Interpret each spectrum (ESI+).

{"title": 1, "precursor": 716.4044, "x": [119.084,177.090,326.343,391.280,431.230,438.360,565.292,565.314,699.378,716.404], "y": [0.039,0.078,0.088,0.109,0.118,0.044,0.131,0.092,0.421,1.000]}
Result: Neutral losses: NH3 to 699.378. Tentative formulas, best first: C43H55N3NaO5+ (score 0.13, explains 89%). RT = 242 s

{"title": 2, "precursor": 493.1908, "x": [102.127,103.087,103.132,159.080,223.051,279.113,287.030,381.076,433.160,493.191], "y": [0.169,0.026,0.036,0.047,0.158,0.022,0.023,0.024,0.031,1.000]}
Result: Fragments with one fitting formula: 103.087 C4H11N2O+, 102.127 C6H16N+. RT = 274 s

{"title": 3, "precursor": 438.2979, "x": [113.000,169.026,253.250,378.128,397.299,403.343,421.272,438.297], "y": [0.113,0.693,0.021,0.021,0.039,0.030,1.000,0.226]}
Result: Neutral losses: NH3 to 421.272. Tentative formulas, best first: C21H45NO6P+ (score 0.75, explains 68%); C26H41NNaO3+ (score 0.21, explains 75%). If C21H45NO6P+: main product ions: 421.272 C21H42O6P+, 169.026 C4H10O5P+, 113.000 CH6O4P+. RT = 198 s

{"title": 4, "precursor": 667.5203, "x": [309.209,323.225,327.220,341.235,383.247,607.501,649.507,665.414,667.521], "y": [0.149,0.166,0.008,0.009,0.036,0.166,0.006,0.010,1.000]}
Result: Neutral losses: C2H4O2 to 607.501. Tentative formulas, best first: C36H77O6P2+ (score 0.58, explains 94%); C45H67N2O2+ (score 0.11, explains 94%). The first would be C36H76O6P2 as [M+H]+. If C36H77O6P2+: peaks explained: 607.501 C34H73O4P2+, 383.247 C18H41O4P2+, 327.220 C15H37O3P2+. RT = 193 s

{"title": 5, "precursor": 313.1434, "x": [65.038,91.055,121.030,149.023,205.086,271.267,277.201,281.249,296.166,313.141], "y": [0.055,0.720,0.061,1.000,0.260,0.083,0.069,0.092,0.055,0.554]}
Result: Likely Benzyl butyl phthalate, CCCCOC(=O)c1ccccc1C(=O)OCc1ccccc1 or a close isomer (C19H20O4, [M+H]+). Likely class: Benzene and substituted derivatives. Confidence 0.79. RT = 190 s.
Peak formulas, by exact mass: m/z 313.141 C19H21O4+ precursor; m/z 205.086 C12H13O3+; m/z 149.023 C8H5O3+; m/z 91.055 C7H7+; m/z 65.038 C5H5+
Candidates for C19H20O4 [M+H]+, with the chance of each: Benzyl butyl phthalate, CCCCOC(=O)c1ccccc1C(=O)OCc1ccccc1 0.44; not listed 0.56

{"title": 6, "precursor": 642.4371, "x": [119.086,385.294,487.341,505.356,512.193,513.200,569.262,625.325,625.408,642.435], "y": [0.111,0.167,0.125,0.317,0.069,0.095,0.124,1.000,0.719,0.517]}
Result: Neutral losses: NH3 to 625.408. Fragments with one fitting formula: 119.086 C9H11+. RT = 277 s

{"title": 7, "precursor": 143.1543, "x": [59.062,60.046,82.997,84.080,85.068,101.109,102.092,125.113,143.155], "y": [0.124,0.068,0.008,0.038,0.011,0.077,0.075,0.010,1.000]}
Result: Best ion formula, uncertain: C8H19N2+. The call may need more than this one scan. RT = 189 s

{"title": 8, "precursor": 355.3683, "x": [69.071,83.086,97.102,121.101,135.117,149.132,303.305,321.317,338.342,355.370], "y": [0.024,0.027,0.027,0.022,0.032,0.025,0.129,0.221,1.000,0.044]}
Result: Best ion formula, uncertain: C22H47N2O+. Confidence 0.81. RT = 269 s.
Peak formulas, by exact mass: m/z 355.370 C22H47N2O+ precursor; m/z 338.342 C22H44NO+

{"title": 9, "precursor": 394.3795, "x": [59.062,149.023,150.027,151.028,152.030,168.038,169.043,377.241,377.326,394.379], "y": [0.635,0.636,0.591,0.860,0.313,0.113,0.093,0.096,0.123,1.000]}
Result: No annotation. RT = 231 s

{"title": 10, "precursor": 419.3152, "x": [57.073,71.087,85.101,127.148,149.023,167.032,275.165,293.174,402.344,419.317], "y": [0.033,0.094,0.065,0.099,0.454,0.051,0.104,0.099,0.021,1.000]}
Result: Likely Diisononyl phthalate, CC(C)CCCCCCOC(=O)c1ccccc1C(=O)OCCCCCCC(C)C or a close isomer (C26H42O4, [M+H]+). Likely class: Benzene and substituted derivatives. Confidence 0.76. RT = 262 s.
Peak formulas, by exact mass: m/z 419.317 C26H43O4+ precursor; m/z 293.174 C17H25O4+; m/z 275.165 C17H23O3+; m/z 149.023 C8H5O3+; m/z 127.148 C9H19+; m/z 85.101 C6H13+
Candidates for C26H42O4 [M+H]+, with the chance of each: Diisononyl phthalate, CC(C)CCCCCCOC(=O)c1ccccc1C(=O)OCCCCCCC(C)C 0.76; Bis(3,5,5-trimethylhexyl) phthalate, CC(CCOC(=O)c1ccccc1C(=O)OCCC(C)CC(C)(C)C)CC(C)(C)C 0.08; not listed 0.16

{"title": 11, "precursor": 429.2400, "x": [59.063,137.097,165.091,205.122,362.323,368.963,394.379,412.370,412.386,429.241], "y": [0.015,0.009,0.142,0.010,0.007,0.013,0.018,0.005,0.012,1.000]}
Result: Fragments with one fitting formula: 137.097 C9H13O+. Tentative formulas, best first: C22H38O6P+ (score 0.19, explains 42%); C24H33N2O5+ (score 0.12, explains 42%). RT = 213 s

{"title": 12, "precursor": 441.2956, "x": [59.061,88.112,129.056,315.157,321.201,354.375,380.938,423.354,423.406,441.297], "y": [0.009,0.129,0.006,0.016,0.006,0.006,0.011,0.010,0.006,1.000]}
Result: Fragments with one fitting formula: 88.112 C5H14N+, 59.061 C2H7N2+. Tentative formulas, best first: C23H41N2O6+ (score 0.11, explains 59%). RT = 300 s

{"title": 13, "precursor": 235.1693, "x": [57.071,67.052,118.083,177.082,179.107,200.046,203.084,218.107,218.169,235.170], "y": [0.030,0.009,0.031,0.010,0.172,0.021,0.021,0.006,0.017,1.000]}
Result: C15H23O2+; most likely C15H22O2 as [M+H]+. No structure assigned. Confidence 0.86. RT = 189 s.
Peak formulas, by exact mass: m/z 235.170 C15H23O2+ precursor; m/z 179.107 C11H15O2+
Candidates for C15H22O2 [M+H]+, with the chance of each: butan-2-yl 4-tert-butylbenzoate, CCC(C)OC(=O)c1ccc(C(C)(C)C)cc1 0.11; 3,5-Ditert-butyl-4-hydroxybenzaldehyde, CC(C)(C)c1cc(C=O)cc(C(C)(C)C)c1O 0.07; butyl 4-tert-butylbenzoate, CCCCOC(=O)c1ccc(C(C)(C)C)cc1 0.04; not listed 0.78

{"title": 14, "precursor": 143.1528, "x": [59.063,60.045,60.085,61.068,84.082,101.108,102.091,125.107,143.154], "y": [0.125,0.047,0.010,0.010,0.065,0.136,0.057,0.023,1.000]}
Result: No confident match or formula. RT = 302 s

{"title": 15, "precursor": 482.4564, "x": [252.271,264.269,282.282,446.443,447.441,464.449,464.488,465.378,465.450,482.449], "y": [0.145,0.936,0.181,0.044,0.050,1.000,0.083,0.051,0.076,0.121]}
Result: A weak lead: Cer 30:1;O2, C30H59NO3, [M+H]+. Confidence 0.61. RT = 330 s.
Peak formulas, by exact mass: m/z 464.449 C30H58NO2+; m/z 264.269 C18H34N+

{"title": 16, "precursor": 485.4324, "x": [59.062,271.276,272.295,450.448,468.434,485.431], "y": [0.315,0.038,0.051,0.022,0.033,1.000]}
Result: Composition C28H57N2O4+; not identified further. Another ion of the same compound would help confirm this. RT = 338 s

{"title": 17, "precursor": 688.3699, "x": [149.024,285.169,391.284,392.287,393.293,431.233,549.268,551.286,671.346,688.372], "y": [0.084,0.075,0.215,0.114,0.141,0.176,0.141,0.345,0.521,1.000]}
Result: Neutral losses: NH3 to 671.346. Tentative formulas, best first: C41H49F3N3O3+ (score 0.09, explains 97%). RT = 219 s

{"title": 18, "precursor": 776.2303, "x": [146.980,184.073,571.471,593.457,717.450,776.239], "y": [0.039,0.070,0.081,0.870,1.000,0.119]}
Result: Likely siloxane background ion. This scan alone may not settle the call. Confidence 0.93. RT = 331 s

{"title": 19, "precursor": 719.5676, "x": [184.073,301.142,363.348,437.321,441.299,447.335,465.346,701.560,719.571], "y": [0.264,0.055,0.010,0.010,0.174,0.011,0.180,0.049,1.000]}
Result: Tentative formulas, best first: C39H80N2O7P+ (score 0.50, explains 100%). RT = 291 s

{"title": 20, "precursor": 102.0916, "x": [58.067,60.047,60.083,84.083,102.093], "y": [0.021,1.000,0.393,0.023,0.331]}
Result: Best ion formula, uncertain: C5H12NO+. RT = 313 s

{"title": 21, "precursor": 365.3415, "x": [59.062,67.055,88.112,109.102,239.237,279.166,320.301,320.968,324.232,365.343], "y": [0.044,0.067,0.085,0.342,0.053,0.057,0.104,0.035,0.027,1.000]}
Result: Best ion formula, uncertain: C24H45O2+. Another ion of the same compound would help confirm this. Confidence 0.68. RT = 217 s.
Peak formulas, by exact mass: m/z 365.343 C24H45O2+ precursor; m/z 239.237 C16H31O+; m/z 109.102 C8H13+; m/z 67.055 C5H7+

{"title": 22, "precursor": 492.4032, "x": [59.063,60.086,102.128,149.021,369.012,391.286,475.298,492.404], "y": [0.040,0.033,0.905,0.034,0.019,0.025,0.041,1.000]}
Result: Best ion formula, uncertain: C30H54NO4+. Confidence 0.81. RT = 298 s

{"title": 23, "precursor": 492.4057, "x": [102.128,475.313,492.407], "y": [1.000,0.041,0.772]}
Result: Best ion formula, uncertain: C30H54NO4+. Confidence 0.81. RT = 226 s

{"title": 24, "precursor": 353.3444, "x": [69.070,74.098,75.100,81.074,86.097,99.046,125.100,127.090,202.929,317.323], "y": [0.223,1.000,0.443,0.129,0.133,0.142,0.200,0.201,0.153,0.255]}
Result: Neutral losses: 2 H2O to 317.323. Fragments with one fitting formula: 86.097 C5H12N+, 69.070 C5H9+. RT = 302 s

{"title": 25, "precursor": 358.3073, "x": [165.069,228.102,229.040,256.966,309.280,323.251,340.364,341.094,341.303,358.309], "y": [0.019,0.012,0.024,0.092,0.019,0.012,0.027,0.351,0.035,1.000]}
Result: Composition C22H41NNaO+; not identified further. Another ion of the same compound would help confirm this. RT = 230 s

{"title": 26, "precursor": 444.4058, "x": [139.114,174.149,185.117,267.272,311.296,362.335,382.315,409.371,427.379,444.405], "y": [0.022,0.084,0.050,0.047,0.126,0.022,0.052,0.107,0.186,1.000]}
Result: Neutral losses: NH3 to 427.379. RT = 270 s

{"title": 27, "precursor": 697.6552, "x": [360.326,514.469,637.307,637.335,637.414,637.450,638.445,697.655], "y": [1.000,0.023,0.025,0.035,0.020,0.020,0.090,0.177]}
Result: Best ion formula, uncertain: C44H86N2NaO2+. Confidence 0.89. RT = 273 s

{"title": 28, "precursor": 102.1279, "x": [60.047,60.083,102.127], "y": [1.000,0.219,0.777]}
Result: Best ion formula, uncertain: C6H16N+. RT = 200 s

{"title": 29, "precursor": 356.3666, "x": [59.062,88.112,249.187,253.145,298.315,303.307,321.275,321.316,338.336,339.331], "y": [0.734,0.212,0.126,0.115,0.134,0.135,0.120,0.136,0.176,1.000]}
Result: Fragments with one fitting formula: 88.112 C5H14N+. RT = 221 s

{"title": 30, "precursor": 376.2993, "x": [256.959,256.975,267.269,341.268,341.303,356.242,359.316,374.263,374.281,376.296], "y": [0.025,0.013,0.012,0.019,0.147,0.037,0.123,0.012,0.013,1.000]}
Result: Best ion formula, uncertain: C22H43KNO+. Another ion of the same compound would help confirm this. RT = 269 s

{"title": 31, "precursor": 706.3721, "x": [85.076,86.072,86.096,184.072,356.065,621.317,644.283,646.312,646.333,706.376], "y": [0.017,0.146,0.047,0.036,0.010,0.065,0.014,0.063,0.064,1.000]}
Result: Fragments with one fitting formula: 86.096 C5H12N+, 85.076 C4H9N2+. RT = 279 s

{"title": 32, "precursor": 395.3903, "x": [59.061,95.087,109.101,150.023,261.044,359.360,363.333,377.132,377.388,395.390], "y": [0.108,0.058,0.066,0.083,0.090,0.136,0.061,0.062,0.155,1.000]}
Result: Best ion formula, uncertain: C26H51O2+. This scan alone may not settle the call. RT = 225 s

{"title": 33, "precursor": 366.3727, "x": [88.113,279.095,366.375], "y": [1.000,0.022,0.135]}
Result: [M+H]+ of C24H47NO; a weak lead is N-pentylnonadec-9-enamide, CCCCCCCCCC=CCCCCCCCC(=O)NCCCCC or something close to it. Confidence 0.51. RT = 325 s.
Peak formulas, by exact mass: m/z 366.375 C24H48NO+ precursor; m/z 88.113 C5H14N+
Candidates for C24H47NO [M+H]+, with the chance of each: N-pentylnonadec-9-enamide, CCCCCCCCCC=CCCCCCCCC(=O)NCCCCC 0.16; not listed 0.84

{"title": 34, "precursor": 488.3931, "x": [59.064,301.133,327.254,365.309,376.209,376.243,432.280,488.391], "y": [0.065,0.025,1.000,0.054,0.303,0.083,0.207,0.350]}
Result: Best ion formula, uncertain: C27H54NO6+. RT = 294 s.
Peak formulas, by exact mass: m/z 488.391 C27H54NO6+ precursor; m/z 327.254 C19H35O4+

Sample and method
Sample origin: Homo sapiens
Study design: Plasma from patients in an intensive weight management clinic was profiled by untargeted metabolomics. Patients differed in glycemic status (normoglycemic, pre-diabetic, diabetic) and in the presence of neuropathy. The design supports comparing these groups.
Run details: clinical group: Diabetic; material: plasma; neuropathy: no neuropathy; method: reversed-phase LC-MS QTOF positive mode
Dataset: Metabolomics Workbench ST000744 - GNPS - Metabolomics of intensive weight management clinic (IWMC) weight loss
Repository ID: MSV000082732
